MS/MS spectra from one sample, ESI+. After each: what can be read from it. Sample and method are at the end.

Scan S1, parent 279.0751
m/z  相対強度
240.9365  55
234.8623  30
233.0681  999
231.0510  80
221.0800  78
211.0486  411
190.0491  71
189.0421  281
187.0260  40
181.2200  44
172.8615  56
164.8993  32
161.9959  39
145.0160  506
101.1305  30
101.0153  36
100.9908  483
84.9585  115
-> Likely metal adduct ion. RT = 5.2 min

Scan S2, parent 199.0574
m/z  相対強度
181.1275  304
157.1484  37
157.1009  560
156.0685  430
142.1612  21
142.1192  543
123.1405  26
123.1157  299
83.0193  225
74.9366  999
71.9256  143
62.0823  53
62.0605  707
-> Formula: undetermined. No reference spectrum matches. RT = 5.5 min

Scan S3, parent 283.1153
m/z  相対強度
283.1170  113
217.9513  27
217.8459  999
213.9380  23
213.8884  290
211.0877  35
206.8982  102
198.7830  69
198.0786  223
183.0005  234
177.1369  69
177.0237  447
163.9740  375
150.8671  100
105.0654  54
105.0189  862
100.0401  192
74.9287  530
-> Small ions: 105.0654 C3H9N2O2+, 105.0189 C3H5O4+, 100.0401 C4H6NO2+. Formula: undetermined. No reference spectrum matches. RT = 5.0 min

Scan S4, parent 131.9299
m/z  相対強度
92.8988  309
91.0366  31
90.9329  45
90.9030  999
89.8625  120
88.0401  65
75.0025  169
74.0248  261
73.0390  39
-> Likely inorganic or metal-containing ion. RT = 5.6 min

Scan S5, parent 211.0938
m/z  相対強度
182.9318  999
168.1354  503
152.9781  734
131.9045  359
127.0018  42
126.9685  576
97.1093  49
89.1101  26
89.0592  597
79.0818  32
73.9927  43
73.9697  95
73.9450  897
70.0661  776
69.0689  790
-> Small ions: 89.0592 C4H9O2+, 69.0689 C5H9+. Formula: undetermined. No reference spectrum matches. RT = 5.3 min

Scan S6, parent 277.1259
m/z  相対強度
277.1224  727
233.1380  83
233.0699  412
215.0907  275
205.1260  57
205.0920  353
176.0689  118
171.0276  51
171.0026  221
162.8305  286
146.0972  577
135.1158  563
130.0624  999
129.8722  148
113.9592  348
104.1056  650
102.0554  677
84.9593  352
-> Small ions: 102.0554 C4H8NO2+. Formula: undetermined. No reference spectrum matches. RT = 5.6 min

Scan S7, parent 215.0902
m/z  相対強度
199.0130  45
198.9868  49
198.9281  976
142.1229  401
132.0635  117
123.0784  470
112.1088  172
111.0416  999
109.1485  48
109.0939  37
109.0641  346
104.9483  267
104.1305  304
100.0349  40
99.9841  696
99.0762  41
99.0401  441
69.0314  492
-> Mass differences fit C6H10O4 to 69.0314. Formula: undetermined. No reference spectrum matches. RT = 5.1 min

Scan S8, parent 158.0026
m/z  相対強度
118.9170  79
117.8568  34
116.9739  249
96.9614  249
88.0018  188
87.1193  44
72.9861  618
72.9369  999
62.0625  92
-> Likely inorganic or metal-containing ion. RT = 5.3 min

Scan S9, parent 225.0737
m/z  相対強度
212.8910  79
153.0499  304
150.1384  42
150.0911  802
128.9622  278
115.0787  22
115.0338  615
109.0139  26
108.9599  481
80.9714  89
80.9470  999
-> Best ion formula, uncertain: C9H14NaO5+. Another ion of the same compound would help confirm this. Much of the strong signal is not assigned to this ion. RT = 5.1 min

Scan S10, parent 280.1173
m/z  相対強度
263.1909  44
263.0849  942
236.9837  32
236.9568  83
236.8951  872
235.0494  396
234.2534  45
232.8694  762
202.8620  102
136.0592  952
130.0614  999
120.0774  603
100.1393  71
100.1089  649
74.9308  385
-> Best ion formula, uncertain: C14H18NO5+. This spectrum alone may not be enough to confirm it. Much of the strong signal is not assigned to this ion. RT = 5.5 min

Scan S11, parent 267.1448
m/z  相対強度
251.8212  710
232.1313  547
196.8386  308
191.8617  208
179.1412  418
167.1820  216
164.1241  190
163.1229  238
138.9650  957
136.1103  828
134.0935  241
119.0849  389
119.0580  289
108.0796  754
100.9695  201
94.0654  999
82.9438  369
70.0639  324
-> Small ions: 163.1229 C10H15N2+, 119.0849 C9H11+, 94.0654 C6H8N+. Formula: undetermined. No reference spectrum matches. RT = 5.1 min

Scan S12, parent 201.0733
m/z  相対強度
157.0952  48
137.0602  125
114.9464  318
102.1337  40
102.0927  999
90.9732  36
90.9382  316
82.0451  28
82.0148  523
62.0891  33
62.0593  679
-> Small ions: 62.0593 C2H8NO+. Formula: undetermined. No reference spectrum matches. RT = 5.2 min

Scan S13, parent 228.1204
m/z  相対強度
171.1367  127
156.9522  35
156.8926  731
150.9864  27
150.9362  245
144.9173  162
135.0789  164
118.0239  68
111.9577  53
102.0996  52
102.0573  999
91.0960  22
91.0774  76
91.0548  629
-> Ion formula C9H19NNaO4+; adduct and structure open. Another ion of the same compound would help confirm this. Much of the strong signal is not assigned to this ion. RT = 5.3 min

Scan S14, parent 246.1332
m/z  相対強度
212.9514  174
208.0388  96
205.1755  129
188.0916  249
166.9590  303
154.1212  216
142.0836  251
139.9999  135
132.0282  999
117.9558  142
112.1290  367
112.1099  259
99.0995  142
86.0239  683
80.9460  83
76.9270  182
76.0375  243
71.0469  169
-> Best ion formula, uncertain: C11H20NO5+. RT = 5.4 min

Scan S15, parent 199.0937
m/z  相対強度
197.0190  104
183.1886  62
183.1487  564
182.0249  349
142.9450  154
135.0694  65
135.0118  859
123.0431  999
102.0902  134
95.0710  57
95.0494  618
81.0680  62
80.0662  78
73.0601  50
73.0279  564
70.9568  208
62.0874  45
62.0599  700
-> Small ions: 73.0279 C3H5O2+, 62.0599 C2H8NO+. Formula: undetermined. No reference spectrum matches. RT = 5.0 min

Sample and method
Organism: Homo sapiens
Mass spectrometer: 6540 Q-TOF LC/MS
Preparation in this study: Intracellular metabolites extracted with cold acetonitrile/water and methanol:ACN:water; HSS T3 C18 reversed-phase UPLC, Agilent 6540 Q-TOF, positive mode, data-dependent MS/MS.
Run details: time: 16 h; treatment: IL-12/IL-18 plus anti-CD3/CD28; material: MAIT cells (CD161+ TCR Va7.2+), intracellular extract
Data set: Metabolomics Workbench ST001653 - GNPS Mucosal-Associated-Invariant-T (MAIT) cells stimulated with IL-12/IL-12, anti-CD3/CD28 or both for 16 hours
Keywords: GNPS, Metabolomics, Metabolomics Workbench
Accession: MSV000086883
